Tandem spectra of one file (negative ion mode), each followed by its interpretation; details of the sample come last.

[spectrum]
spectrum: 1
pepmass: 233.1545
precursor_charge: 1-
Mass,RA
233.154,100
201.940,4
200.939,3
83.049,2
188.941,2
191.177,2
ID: Likely inorganic or metal-containing ion. This scan alone may not settle the call. Eluted at 1222 s. CE 21.5.

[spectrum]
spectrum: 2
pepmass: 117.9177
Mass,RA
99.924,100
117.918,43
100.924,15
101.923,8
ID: Likely inorganic or metal-containing ion. This scan alone may not settle the call. The spectrum may be mixed. Eluted at 1220 s. CE 21.5.

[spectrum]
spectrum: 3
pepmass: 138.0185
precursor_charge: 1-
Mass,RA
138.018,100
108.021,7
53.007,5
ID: Likely inorganic or metal-containing ion. This scan alone may not settle the call. Eluted at 1222 s. CE 21.5.

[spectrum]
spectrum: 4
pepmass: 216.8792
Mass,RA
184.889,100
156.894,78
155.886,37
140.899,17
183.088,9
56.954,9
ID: Likely inorganic or metal-containing ion. Eluted at 1219 s. CE 21.5.

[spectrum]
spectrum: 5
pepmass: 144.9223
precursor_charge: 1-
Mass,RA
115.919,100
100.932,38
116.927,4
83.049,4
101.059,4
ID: Likely inorganic or metal-containing ion. Eluted at 1222 s. CE 21.5.

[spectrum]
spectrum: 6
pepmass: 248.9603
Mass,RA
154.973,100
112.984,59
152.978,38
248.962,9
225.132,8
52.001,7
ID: Likely inorganic or metal-containing ion. Eluted at 1222 s. CE 21.5.

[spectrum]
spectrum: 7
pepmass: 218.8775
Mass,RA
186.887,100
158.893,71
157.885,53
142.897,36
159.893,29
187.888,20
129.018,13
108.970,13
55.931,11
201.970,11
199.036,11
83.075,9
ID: Likely inorganic or metal-containing ion. Eluted at 1222 s. CE 21.5.

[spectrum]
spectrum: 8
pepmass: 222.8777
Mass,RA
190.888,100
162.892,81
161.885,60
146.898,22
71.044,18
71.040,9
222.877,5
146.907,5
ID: Likely inorganic or metal-containing ion. Eluted at 1222 s. CE 21.5.

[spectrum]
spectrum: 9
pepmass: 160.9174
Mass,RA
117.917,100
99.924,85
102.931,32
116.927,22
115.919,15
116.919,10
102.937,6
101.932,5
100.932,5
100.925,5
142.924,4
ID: Likely inorganic or metal-containing ion. The spectrum may be mixed. Eluted at 1222 s. CE 21.5.

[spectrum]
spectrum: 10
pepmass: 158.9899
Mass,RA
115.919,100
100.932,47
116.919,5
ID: Likely inorganic or metal-containing ion. The spectrum may be mixed. Eluted at 1221 s. CE 21.5.

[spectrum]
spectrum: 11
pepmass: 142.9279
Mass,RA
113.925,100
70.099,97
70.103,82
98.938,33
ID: Likely inorganic or metal-containing ion. This scan alone may not settle the call. Eluted at 1221 s. CE 21.5.

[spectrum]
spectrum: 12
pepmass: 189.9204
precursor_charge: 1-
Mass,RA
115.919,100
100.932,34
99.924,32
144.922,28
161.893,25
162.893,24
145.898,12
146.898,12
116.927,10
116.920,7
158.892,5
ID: Likely inorganic or metal-containing ion. Eluted at 1223 s. CE 21.5.

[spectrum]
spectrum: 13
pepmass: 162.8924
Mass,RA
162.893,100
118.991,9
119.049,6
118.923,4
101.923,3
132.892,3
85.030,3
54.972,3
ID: Likely inorganic or metal-containing ion. This scan alone may not settle the call. Eluted at 1223 s. CE 21.5.

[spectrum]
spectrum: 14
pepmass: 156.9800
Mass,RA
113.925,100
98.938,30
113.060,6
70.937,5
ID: Likely inorganic or metal-containing ion. Eluted at 1221 s. CE 21.5.

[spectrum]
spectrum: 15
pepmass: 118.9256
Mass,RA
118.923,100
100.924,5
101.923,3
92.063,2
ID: Likely inorganic or metal-containing ion. This scan alone may not settle the call. The spectrum may be mixed. Eluted at 1223 s. CE 21.5.

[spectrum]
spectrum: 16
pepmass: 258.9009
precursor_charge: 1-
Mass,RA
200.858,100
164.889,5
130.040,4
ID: Likely inorganic or metal-containing ion. This scan alone may not settle the call. Eluted at 1218 s. CE 21.5.

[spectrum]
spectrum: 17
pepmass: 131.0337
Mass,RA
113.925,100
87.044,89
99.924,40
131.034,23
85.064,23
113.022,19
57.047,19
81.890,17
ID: Precursor loses CO2 to 87.044. Formula: undetermined. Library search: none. The spectrum may be mixed. Eluted at 1219 s. CE 21.5.

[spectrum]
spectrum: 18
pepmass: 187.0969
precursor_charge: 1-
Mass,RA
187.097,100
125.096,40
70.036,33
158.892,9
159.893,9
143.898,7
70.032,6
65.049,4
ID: Likely inorganic or metal-containing ion. This scan alone may not settle the call. Eluted at 1218 s. CE 21.5.

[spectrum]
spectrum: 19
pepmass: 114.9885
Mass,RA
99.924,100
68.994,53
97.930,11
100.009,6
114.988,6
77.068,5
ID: Likely inorganic or metal-containing ion. This scan alone may not settle the call. The spectrum may be mixed. Eluted at 1220 s. CE 21.5.

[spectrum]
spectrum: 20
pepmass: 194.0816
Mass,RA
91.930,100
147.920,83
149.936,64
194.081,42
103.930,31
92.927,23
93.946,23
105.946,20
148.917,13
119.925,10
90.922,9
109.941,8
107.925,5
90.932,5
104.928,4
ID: Likely inorganic or metal-containing ion. The spectrum may be mixed. Eluted at 1218 s. CE 21.5.

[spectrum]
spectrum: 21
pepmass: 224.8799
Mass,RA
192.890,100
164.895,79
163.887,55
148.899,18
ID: Likely inorganic or metal-containing ion. Eluted at 1223 s. CE 21.5.

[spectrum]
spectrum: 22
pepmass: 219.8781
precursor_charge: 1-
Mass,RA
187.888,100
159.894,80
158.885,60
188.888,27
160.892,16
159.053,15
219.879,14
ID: Likely inorganic or metal-containing ion. Eluted at 1216 s. CE 21.5.

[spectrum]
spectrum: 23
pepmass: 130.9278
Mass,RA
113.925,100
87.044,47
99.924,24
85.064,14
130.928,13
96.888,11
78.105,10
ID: Likely inorganic or metal-containing ion. The spectrum may be mixed. Eluted at 1223 s. CE 21.5.

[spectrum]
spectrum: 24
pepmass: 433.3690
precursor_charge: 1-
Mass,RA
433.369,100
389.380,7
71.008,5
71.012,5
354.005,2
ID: Tentative composition C28H49O3-. Eluted at 1223 s. CE 21.5.

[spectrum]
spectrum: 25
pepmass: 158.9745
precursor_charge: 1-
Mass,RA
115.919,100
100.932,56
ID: Likely inorganic or metal-containing ion. Eluted at 1220 s. CE 21.5.

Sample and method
Organism: Solanum lycopersicum
Instrument: Thermo Q Exactive Plus Orbitrap
Run details: extract: isopropanol/chloroform/methanol lipid extraction; material: roots; method: C30 reversed phase, negative mode; treatment: hypoxia (48 h waterlogging); strain: Moneymaker
Study: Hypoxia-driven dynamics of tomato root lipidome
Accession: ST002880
